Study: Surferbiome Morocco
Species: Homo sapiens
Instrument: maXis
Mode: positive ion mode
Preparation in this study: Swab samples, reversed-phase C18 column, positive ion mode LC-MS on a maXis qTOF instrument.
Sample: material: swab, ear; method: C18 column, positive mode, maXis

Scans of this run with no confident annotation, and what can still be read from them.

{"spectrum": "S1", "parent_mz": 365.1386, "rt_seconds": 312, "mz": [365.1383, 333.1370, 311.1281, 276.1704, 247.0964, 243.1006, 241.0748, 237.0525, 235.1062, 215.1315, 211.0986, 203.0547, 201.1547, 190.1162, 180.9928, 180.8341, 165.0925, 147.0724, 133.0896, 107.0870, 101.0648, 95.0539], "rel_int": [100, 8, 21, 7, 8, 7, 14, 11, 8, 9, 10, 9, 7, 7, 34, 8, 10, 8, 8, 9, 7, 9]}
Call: The ion is C20H22NaO5+. Another ion of the same compound would help confirm this.

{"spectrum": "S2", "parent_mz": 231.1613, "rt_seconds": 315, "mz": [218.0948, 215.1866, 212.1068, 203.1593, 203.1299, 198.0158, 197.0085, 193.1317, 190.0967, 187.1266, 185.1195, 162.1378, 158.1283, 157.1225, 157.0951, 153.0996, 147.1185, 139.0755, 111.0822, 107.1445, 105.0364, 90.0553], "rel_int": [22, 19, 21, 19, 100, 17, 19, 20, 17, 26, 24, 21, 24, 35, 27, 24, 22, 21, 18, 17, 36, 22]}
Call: Best ion formula, uncertain: C12H23O4+. Some main peaks are unassigned, so the spectrum may be mixed.

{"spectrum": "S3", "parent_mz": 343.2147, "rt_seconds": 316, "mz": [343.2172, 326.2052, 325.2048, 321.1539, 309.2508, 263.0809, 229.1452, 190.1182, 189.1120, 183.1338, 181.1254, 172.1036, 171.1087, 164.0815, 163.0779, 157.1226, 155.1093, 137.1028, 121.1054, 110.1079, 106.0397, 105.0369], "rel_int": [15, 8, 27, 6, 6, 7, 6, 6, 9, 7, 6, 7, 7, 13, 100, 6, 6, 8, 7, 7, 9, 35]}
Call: Losses from the precursor: H2O to 325.2048. Low-mass fragments fit 155.1093 C9H15O2+.

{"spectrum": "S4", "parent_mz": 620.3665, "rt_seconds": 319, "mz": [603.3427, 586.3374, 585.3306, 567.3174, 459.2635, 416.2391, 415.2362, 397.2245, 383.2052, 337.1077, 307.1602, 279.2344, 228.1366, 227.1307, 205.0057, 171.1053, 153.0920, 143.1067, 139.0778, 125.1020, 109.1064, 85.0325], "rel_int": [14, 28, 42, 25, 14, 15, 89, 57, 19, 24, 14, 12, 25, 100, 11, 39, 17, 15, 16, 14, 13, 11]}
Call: The ion is C30H54NO12+. A better scan would help confirm this. (p = 0.94).
Fragment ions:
m/z 139.0778 C8H11O2+
m/z 143.1067 C8H15O2+
m/z 153.0920 C9H13O2+
m/z 227.1307 C12H19O4+
m/z 279.2344 C18H31O2+
m/z 397.2245 C21H33O7+
m/z 415.2362 C21H35O8+
m/z 459.2635 C23H39O9+
m/z 567.3174 C30H47O10+ (2 H2O + NH3 lost)
m/z 585.3306 C30H49O11+ (H2O + NH3 lost)
m/z 603.3427 C30H51O12+ (NH3 lost)

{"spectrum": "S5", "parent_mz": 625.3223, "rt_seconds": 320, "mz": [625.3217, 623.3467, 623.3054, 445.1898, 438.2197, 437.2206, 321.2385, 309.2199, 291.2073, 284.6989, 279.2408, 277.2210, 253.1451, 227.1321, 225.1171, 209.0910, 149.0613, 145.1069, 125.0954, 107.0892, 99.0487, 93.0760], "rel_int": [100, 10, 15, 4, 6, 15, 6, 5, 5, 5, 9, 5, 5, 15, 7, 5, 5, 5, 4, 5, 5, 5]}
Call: The ion is C30H50NaO12+. Another ion of the same compound would help confirm this.

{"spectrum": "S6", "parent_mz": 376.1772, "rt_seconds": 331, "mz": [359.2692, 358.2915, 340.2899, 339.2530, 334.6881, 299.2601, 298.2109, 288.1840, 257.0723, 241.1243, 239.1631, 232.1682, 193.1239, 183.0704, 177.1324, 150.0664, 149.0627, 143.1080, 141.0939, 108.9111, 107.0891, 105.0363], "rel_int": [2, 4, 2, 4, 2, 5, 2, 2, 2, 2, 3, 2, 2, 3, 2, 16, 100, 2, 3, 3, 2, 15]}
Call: Best ion formula, uncertain: C20H26NO6+. Another ion of the same compound would help confirm this. (p = 0.85).
Fragment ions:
m/z 149.0627 C9H9O2+

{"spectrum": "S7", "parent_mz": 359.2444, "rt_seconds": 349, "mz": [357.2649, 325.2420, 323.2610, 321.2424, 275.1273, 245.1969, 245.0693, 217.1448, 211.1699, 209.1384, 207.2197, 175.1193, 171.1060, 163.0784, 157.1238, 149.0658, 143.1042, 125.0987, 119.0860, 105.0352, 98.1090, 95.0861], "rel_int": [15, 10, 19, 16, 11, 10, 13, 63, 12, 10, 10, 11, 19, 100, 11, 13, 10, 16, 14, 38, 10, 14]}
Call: Low-mass fragments fit 125.0987 C8H13O+.

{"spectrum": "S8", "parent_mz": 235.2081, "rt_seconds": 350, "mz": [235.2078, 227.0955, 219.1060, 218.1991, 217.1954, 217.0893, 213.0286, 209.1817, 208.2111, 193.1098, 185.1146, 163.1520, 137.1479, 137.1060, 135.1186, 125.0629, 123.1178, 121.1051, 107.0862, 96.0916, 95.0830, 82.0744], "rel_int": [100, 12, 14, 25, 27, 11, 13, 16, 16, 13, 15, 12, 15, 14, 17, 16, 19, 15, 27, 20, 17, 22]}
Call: Best ion formula, uncertain: C16H27O+. Some main peaks are unassigned, so the spectrum may be mixed.
